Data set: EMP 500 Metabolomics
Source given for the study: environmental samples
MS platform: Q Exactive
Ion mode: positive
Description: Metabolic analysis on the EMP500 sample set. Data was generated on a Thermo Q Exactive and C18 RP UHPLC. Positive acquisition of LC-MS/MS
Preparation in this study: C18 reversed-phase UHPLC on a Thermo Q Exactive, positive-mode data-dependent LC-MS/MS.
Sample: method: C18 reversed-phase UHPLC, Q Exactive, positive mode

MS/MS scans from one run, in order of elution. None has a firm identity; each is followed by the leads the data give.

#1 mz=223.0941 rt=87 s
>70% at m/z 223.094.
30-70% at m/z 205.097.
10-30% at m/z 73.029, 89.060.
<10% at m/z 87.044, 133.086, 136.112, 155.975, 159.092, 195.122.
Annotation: Ion formula C10H16NaO4+; adduct and structure open. Another ion of the same compound would help confirm this.

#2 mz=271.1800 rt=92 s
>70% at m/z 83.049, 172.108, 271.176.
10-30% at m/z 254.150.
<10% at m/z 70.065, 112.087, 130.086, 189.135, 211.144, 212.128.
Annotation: Low-mass fragments fit 83.049 C5H7O+, 70.065 C4H8N+.

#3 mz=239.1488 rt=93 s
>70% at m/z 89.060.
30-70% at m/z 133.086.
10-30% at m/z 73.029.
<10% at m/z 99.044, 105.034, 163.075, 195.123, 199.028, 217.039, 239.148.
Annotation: [M+H]+ of C10H22O6; a weak lead is pentaethylene glycol, OCCOCCOCCOCCOCCO or something close to it. Likely class: Organooxygen compounds. Estimated probability 0.58.
Possible structures for C10H22O6 [M+H]+ (probability): pentaethylene glycol, OCCOCCOCCOCCOCCO (43%); 2-[2-[1-[2-(2-hydroxyethoxy)ethoxy]ethoxy]ethoxy]ethanol, CC(OCCOCCO)OCCOCCO (3%); something else (54%)

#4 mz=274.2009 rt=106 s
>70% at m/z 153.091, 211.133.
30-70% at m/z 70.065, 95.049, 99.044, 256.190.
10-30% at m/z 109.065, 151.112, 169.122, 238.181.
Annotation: Tentative composition C14H28NO4+. Estimated probability 0.63.

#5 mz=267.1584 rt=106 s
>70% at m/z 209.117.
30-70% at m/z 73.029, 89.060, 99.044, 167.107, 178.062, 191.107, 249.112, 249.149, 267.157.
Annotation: Tentative composition C15H23O4+. A better scan would help confirm this. Estimated probability 0.80.

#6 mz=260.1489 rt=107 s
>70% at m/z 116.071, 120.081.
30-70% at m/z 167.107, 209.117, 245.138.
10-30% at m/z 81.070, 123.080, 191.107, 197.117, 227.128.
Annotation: Tentative composition C12H22NO5+. Likely class: Carboxylic acids and derivatives. Estimated probability 0.63.

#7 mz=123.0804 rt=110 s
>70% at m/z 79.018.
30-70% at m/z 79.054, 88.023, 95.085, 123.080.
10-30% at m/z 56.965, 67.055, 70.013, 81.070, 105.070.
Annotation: C8H11O+; most likely C8H10O as [M+H]+. No structure assigned. Estimated probability 0.86.

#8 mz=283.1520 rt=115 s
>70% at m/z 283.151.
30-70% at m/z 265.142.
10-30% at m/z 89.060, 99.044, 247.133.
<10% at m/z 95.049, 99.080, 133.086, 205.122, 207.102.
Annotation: Neutral losses: H2O to 265.142. Low-mass fragments fit 133.086 C6H13O3+, 99.080 C6H11O+, 99.044 C5H7O2+, 95.049 C6H7O+, 89.060 C4H9O2+.

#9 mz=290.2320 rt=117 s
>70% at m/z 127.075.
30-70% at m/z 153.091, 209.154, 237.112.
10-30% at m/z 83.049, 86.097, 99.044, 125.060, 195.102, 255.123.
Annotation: Tentative composition C15H32NO4+. Estimated probability 0.74.

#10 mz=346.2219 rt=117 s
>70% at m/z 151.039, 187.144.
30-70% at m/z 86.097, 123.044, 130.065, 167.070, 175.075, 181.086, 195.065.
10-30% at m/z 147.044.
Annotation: Tentative composition C17H32NO6+. A better scan would help confirm this. Estimated probability 0.77.

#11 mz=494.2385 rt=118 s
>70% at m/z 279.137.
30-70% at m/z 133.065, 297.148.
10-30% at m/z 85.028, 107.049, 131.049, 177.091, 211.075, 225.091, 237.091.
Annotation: C25H36NO9+; most likely C25H32O9 as [M+NH4]+. No structure assigned. Likely class: Lignan glycosides. Estimated probability 0.97.
Possible structures for C25H32O9 [M+NH4]+ (probability): OCC1OC(Oc2ccc3cc2Oc2ccc(cc2)CCC(O)CC(O)CC3)C(O)C(O)C1O (in silico) (10%); something else (90%)

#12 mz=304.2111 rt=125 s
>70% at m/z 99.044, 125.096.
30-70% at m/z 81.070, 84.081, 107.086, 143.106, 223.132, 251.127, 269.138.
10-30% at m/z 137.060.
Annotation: Probably CAR 8:0;O, C15H29NO5, as [M+H]+. A better scan would help confirm this. Estimated probability 0.71.

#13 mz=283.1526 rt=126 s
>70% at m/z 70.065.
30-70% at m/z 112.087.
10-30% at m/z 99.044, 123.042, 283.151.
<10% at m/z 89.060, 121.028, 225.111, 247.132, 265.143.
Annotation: Low-mass fragments fit 112.087 C5H10N3+, 99.044 C5H7O2+, 89.060 C4H9O2+, 70.065 C4H8N+.

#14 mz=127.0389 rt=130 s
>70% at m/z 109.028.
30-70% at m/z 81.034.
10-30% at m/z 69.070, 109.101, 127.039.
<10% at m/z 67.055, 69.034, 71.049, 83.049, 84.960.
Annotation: Ion formula C6H7O3+; adduct and structure open. A better scan would help confirm this. Estimated probability 0.98.

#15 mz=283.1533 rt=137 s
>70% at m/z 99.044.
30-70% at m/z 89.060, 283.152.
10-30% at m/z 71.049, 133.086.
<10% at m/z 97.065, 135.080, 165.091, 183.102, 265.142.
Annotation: Ion formula C15H23O5+; adduct and structure open. A better scan would help confirm this. Estimated probability 0.96.
